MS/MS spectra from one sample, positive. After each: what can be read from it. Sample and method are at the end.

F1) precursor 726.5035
184.0737=100 C5H15NO4P+
361.2732=81 C23H37O3+
726.5021=75 precursor
146.9826=27
438.2902=24 C25H43O4P+•
117.0908=20 C6H13O2+
362.2783=20
364.2632=20
467.3109=18
409.2677=18
Which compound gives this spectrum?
Ion formula probably C40H73NO8P+. RT = 9.7 min

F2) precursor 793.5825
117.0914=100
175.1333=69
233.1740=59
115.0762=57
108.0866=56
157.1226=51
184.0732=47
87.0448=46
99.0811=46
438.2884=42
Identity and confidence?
Small ions: 115.0762 C6H11O2+, 99.0811 C6H11O+, 87.0448 C4H7O2+. RT = 9.9 min

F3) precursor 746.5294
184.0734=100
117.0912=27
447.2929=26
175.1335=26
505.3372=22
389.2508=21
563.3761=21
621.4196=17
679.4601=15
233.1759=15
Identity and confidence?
No annotation. RT = 9.5 min

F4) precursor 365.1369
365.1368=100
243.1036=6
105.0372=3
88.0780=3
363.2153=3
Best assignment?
Ion formula probably C20H22NaO5+. RT = 10.4 min

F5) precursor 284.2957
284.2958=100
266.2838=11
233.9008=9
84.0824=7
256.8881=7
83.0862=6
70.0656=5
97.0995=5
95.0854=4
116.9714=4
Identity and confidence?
Likely formula C18H37NO ([M+H]+, ion C18H38NO+). RT = 9.3 min

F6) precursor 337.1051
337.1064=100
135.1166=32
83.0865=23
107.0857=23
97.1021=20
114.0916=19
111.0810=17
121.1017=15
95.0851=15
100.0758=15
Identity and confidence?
Ion formula probably C18H18NaO5+. RT = 9.2 min

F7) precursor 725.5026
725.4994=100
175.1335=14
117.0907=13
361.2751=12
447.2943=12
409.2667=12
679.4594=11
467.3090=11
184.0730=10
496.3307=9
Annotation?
Mass differences fit C2H6O to 679.4594. RT = 9.9 min

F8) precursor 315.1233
149.0600=100 C9H9O2+
105.0340=34 C7H5O+
150.0637=12
95.0479=3
106.0369=2
Annotation?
Likely Diethylene glycol dibenzoate, O=C(OCCOCCOC(=O)c1ccccc1)c1ccccc1 or a close isomer (C18H18O5, [M+H]+). RT = 9.5 min.
Possible structures for C18H18O5 [M+H]+ (probability): 42% Diethylene glycol dibenzoate, O=C(OCCOCCOC(=O)c1ccccc1)c1ccccc1 | 58% other

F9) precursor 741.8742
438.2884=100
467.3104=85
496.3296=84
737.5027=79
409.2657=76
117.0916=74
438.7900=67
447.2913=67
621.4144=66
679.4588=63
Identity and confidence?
Small ions: 117.0916 C6H13O2+. RT = 10.2 min

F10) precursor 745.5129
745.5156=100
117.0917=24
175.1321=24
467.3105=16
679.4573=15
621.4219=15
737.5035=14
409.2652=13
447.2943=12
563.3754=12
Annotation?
Small ions: 117.0917 C6H13O2+. RT = 10.7 min

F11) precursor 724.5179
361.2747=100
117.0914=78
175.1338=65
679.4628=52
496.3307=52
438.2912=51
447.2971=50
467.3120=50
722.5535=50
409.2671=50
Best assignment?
Mass differences fit C2H7N to 679.4628. RT = 10.0 min

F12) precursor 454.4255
270.3154=100 C18H40N+
184.1339=73 C10H18NO2+
138.1279=56 C9H16N+
408.4193=35 C27H54NO+
166.1233=30 C10H16NO+
436.4160=28 C28H54NO2+
452.5212=19
268.2988=14
271.3204=13
437.4144=11
Which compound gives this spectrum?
Tentatively 10-(octadecylamino)-10-oxodecanoic acid, CCCCCCCCCCCCCCCCCCNC(=O)CCCCCCCCC(=O)O or a related isomer (C28H55NO3, [M+H]+). Class: Fatty Acyls. RT = 9.2 min.
Possible structures for C28H55NO3 [M+H]+ (probability): 68% 10-(octadecylamino)-10-oxodecanoic acid, CCCCCCCCCCCCCCCCCCNC(=O)CCCCCCCCC(=O)O | 32% other

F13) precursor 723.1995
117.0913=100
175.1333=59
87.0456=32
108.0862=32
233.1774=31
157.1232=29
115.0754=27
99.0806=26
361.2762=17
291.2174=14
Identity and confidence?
Small ions: 157.1232 C9H17O2+. RT = 10.1 min

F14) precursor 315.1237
149.0598=100 C9H9O2+
105.0343=42 C7H5O+
150.0643=15
214.9855=10
106.0355=5
What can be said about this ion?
Likely Diethylene glycol dibenzoate, O=C(OCCOCCOC(=O)c1ccccc1)c1ccccc1 or a close isomer (C18H18O5, [M+H]+). RT = 10.6 min.
Possible structures for C18H18O5 [M+H]+ (probability): 42% Diethylene glycol dibenzoate, O=C(OCCOCCOC(=O)c1ccccc1)c1ccccc1 | 58% other

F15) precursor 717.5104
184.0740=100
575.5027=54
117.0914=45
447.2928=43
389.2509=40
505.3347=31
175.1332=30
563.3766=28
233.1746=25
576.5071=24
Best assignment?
Tentative formulas, best first: C38H73N2O8S+ 0.09. RT = 9.2 min

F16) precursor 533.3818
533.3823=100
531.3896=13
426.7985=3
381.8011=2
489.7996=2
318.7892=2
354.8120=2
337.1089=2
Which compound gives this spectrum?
Ion formula probably C30H54NaO6+. Another ion of the same compound would help confirm this. RT = 9.5 min

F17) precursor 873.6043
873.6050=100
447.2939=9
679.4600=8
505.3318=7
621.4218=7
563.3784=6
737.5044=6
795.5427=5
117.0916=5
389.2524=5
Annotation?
Small ions: 117.0916 C6H13O2+. RT = 10.3 min

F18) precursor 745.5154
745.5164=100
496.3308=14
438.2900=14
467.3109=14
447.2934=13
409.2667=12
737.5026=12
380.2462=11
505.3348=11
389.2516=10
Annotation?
Unassigned. RT = 10.1 min

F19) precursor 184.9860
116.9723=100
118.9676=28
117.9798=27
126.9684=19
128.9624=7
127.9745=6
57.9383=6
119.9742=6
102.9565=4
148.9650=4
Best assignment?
Reads as inorganic or metal-containing ion. RT = 10.6 min

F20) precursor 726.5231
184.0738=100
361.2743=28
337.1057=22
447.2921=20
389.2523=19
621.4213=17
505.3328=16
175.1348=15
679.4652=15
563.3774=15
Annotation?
No confident match or formula. RT = 9.3 min

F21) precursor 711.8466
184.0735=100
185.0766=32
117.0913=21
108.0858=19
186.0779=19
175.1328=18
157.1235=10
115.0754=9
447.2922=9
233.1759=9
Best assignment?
Small ions: 157.1235 C9H17O2+. RT = 9.5 min

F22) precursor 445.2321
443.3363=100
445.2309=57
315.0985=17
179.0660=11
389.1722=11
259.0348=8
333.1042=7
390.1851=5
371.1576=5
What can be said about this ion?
Ion formula probably C20H39NaO7P+. Another ion of the same compound would help confirm this. Much of the strong signal is not assigned to this ion. RT = 10.0 min

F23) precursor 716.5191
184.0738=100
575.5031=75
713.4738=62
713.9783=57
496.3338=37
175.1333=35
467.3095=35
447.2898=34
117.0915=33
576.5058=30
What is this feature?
Mass differences fit C2H8NO4P to 575.5031. RT = 9.4 min

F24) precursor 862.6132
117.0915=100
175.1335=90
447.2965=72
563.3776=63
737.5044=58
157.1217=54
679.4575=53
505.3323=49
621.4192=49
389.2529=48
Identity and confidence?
Not annotated. RT = 10.3 min

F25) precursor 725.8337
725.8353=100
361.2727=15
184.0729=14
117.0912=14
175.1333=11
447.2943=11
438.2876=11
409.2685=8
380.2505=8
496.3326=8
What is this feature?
Not annotated. RT = 9.9 min

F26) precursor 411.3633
411.3621=100 precursor
95.0865=7 C7H11+
107.0494=6 C7H7O+
Identity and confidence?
Composition C29H47O+; not identified further. A better scan would help confirm this. RT = 10.2 min.
Possible structures (probability): 10% 7-dehydroporiferasterol, CCC(C=CC(C)C1CCC2C3=CC=C4CC(O)CCC4(C)C3CCC21C)C(C)C as [M+H]+ | 8% CCC(C=CC(C)C1CCC2C3=CCC4=CC(O)CCC4(C)C3CCC21C)C(C)C as [M+H]+ | 5% Stigmastentriol, CCC(CC(O)C(C)C1CCC2C3C(O)C=C4CC(O)CCC4(C)C3CCC12C)C(C)C as [M+H-2H2O]+ | 77% other

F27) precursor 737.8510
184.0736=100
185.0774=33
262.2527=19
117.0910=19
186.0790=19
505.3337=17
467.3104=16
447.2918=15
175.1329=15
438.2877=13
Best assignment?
No confident match or formula. RT = 10.0 min

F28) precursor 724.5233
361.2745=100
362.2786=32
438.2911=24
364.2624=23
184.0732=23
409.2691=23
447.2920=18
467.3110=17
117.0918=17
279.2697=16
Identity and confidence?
Small ions: 117.0918 C6H13O2+. RT = 9.4 min

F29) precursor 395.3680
159.1172=100 C12H15+
145.1018=99 C11H13+
395.3672=69 precursor
147.1174=58 C11H15+
133.1018=42 C10H13+
95.0860=33 C7H11+
173.1327=33 C13H17+
131.0856=27 C10H11+
157.1008=26 C12H13+
105.0699=25 C8H9+
Annotation?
Ion formula probably C29H47+. Class: Steroids and steroid derivatives. RT = 9.3 min.
Possible structures (probability): 19% Ikshusterol, CCC(CCC(C)C1CCC2C3C(O)C=C4CC(O)CCC4(C)C3CCC12C)C(C)C as [M+H-2H2O]+ | 4% Stigmast-4-ene-3,6-diol, CCC(CCC(C)C1CCC2C3CC(O)C4=CC(O)CCC4(C)C3CCC12C)C(C)C as [M+H-2H2O]+ | 4% CCC(CCC(C)C1CCC2C3C=CC4=CC=CCC4(C)C3CCC12C)C(C)C as [M+H]+ | 73% other

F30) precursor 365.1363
365.1357=100 precursor
105.0335=7 C7H5O+
243.1014=5
Identity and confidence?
Ion formula probably C20H22NaO5+. A better scan would help confirm this. RT = 10.4 min

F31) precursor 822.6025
117.0912=100 C6H13O2+
175.1339=82 C9H19O3+
108.0862=62
115.0761=60 C6H11O2+
157.1232=42 C9H17O2+
233.1752=38 C12H25O4+
99.0806=32 C6H11O+
87.0441=30 C4H7O2+
137.1078=25
291.2182=20 C15H31O5+
Identity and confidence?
Ion formula probably C47H85NO8P+. The call may need more than this one scan. RT = 10.1 min

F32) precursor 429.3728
429.3740=100 precursor
411.3628=19 C29H47O+
175.1129=11 C12H15O+
393.3513=9 C29H45+
412.3673=7
159.1169=7 C12H15+
95.0864=7 C7H11+
135.1171=5 C10H15+
81.0716=5
157.1015=5 C12H13+
Best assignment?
Tentatively CCC(CCC(C)C1CCC2C3C(=O)C=C4CC(O)CCC4(C)C3CCC12C)C(C)C or a related isomer (C29H48O2, [M+H]+). Class: Steroids and steroid derivatives. RT = 9.4 min.
Possible structures for C29H48O2 [M+H]+ (probability): 24% CCC(CCC(C)C1CCC2C3C(=O)C=C4CC(O)CCC4(C)C3CCC12C)C(C)C | 10% 6alpha-hydroxystigmast-4-en-3-one, CCC(CCC(C)C1CCC2C3CC(O)C4=CC(=O)CCC4(C)C3CCC12C)C(C)C | 5% CCC(CCC(C)C1CCC2C3C(C=O)=C4CC(O)CCC4(C)C3CCC12C)C(C)C | 61% other

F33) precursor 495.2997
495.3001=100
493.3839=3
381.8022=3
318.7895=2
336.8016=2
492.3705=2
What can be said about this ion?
Composition C29H45NaO3P+; not identified further. Another ion of the same compound would help confirm this. RT = 9.3 min

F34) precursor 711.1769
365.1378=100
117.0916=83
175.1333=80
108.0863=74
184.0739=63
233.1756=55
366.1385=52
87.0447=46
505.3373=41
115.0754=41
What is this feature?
Small ions: 117.0916 C6H13O2+, 87.0447 C4H7O2+. RT = 9.4 min

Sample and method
Species: Homo sapiens
Instrument: maXis
Preparation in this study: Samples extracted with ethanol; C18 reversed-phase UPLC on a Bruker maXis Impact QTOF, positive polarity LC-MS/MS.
Clinical group: healthy late preterm infant
Material: oral cavity swab
Method: C18 RP-UPLC maXis Impact positive mode
